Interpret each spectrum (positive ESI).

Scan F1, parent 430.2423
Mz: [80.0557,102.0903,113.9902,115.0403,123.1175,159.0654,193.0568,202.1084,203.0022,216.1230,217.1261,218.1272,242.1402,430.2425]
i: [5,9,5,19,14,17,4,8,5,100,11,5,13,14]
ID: Likely COC(=O)CCC(=O)OCCN1C(C)(C)CC(OC(=O)CCC(=O)OC)CC1(C)C (C21H35NO8, [M+H]+). Estimated probability 0.74. Retention time: 3.4 min.
Peaks:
430.2425: C21H36NO8+ precursor
242.1402: C12H20NO4+
216.1230: C10H18NO4+
202.1084: C9H16NO4+
159.0654: C7H11O4+ (*CCOC(=O)CCC(=O)OC)
123.1175: C9H15+
115.0403: C5H7O3+ (*C(=O)CCC(=O)OC)
102.0903: C5H12NO+
Structure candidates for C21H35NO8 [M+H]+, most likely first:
COC(=O)CCC(=O)OCCN1C(C)(C)CC(OC(=O)CCC(=O)OC)CC1(C)C, p=0.74
none of these, p=0.26

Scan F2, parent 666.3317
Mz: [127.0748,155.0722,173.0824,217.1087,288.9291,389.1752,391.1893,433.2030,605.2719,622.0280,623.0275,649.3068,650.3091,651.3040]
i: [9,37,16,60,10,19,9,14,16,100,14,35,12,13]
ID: C30H52NO15+; most likely C30H48O15 as [M+NH4]+. No structure assigned. Class: Carboxylic acids and derivatives. This scan alone may not settle the call. Estimated probability 0.87. Retention time: 5.5 min.
Peaks:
649.3068: C30H49O15+ loss of NH3
433.2030: C20H33O10+
288.9291: C4HO15+
217.1087: C10H17O5+
173.0824: C8H13O4+
155.0722: C8H11O3+
127.0748: C7H11O2+
Structure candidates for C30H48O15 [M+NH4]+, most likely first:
O=C1CCCCC(=O)OCCOCCOC(=O)CCCCC(=O)OCCOCCOC(=O)CCCCC(=O)OCCOCCO1 (in silico), p=0.17
none of these, p=0.83

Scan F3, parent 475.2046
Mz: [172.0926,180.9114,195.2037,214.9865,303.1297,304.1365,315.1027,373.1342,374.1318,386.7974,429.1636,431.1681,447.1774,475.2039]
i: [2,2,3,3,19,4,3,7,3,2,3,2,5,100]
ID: Neutral losses: C2H4 to 447.1774, C2H6O to 429.1636. Formula: undetermined. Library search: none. Retention time: 5.1 min.

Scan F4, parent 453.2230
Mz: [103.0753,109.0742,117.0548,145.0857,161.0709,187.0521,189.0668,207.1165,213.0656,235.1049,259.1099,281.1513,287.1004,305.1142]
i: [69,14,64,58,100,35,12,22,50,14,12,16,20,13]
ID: Ranked ion formulas (unconfirmed): C22H33N2O8+ (score 0.08, explains 93%). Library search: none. Retention time: 5.1 min.

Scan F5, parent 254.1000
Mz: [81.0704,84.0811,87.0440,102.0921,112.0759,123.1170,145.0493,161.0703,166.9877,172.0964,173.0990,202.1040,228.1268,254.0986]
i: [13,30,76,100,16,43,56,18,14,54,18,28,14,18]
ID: By mass alone: 87.0440 C4H7O2+, 84.0811 C5H10N+. Possible markers: 84.0811 (lysine or pipecolate immonium). Ranked ion formulas (unconfirmed): C12H16NO5+ (score 0.14, explains 65%). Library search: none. Retention time: 2.9 min.

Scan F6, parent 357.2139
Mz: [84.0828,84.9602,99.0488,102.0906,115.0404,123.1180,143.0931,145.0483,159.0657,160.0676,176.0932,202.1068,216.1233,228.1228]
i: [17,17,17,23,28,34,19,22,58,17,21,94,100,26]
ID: Likely magnesium adduct ion: MgC17H34N2O2Cl+. Estimated probability 0.51. Retention time: 3.5 min.

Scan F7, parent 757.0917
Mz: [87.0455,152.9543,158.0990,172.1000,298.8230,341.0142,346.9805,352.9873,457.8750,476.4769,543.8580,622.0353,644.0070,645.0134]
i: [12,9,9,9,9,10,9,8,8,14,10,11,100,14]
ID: By mass alone: 87.0455 C4H7O2+. Formula: undetermined. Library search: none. Retention time: 5.4 min.

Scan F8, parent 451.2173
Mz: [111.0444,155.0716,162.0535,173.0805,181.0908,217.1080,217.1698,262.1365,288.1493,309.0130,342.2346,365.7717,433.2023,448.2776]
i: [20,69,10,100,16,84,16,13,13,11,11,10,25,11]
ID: Ion formula probably C20H35O11+. Estimated probability 0.79. Retention time: 4.0 min.
Peaks:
433.2023: C20H33O10+ loss of H2O
217.1080: C10H17O5+
173.0805: C8H13O4+
155.0716: C8H11O3+
111.0444: C6H7O2+

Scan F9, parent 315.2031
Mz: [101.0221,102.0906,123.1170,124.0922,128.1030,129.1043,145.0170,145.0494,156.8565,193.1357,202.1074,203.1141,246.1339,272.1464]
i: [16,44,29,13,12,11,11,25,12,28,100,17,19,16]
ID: By mass alone: 129.1043 C6H13N2O+. Ranked ion formulas (unconfirmed): C14H27N4O4+ (score 0.16, explains 80%). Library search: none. Retention time: 2.8 min.

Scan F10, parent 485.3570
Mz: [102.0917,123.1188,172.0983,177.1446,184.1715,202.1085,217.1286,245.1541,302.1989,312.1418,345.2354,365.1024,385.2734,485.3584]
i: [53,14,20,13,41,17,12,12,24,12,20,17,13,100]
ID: By mass alone: 123.1188 C9H15+. Ranked ion formulas (unconfirmed): C26H49N2O6+ (score 0.14, explains 70%). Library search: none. Retention time: 0.3 min.

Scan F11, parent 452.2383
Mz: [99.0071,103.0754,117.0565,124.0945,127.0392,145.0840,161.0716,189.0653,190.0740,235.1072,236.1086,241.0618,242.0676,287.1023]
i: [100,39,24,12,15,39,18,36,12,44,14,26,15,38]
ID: Ranked ion formulas (unconfirmed): C22H34N3O7+ (score 0.10, explains 90%). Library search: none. Retention time: 4.7 min.

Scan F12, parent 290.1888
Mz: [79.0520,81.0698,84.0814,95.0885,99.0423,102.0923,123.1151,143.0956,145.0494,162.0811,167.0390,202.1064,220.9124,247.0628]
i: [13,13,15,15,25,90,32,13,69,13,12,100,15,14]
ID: By mass alone: 84.0814 C5H10N+. Formula: undetermined. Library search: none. Retention time: 3.0 min.

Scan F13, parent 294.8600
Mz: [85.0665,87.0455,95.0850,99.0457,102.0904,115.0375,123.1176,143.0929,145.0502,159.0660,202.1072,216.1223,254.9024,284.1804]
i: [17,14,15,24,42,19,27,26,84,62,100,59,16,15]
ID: By mass alone: 87.0455 C4H7O2+, 85.0665 C5H9O+. Formula: undetermined. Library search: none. Retention time: 3.3 min.

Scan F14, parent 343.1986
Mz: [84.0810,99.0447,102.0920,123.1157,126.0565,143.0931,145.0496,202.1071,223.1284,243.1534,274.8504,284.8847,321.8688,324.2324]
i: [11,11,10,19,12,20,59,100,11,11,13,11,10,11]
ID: By mass alone: 84.0810 C5H10N+. Formula: undetermined. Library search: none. Retention time: 3.0 min.

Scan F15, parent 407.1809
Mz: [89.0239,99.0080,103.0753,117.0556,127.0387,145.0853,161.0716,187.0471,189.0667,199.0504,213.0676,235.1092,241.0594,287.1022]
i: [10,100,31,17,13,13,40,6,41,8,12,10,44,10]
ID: Ranked ion formulas (unconfirmed): C20H27N2O7+ (score 0.19, explains 97%). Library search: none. Retention time: 4.7 min.

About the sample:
Instrument: maXis
Method: C18 reversed phase, positive mode, LC-MS/MS, maXis Impact
Run type: blank
Study: Swab background analysis of catchall buccal swabs
Accession: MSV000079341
